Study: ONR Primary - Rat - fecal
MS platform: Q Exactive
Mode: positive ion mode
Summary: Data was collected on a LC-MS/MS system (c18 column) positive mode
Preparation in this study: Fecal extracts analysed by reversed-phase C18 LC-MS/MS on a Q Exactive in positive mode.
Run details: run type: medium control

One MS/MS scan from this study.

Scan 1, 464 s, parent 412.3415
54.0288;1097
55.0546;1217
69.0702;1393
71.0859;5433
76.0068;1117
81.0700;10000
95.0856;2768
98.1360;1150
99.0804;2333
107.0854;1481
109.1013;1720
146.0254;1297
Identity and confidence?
Ion formula probably C24H46NO4+. (p = 0.79).
Annotated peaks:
- 55.0546 = C4H7+
- 69.0702 = C5H9+
- 71.0859 = C5H11+
- 81.0700 = C6H9+
- 95.0856 = C7H11+
- 99.0804 = C6H11O+
- 107.0854 = C8H11+
- 109.1013 = C8H13+
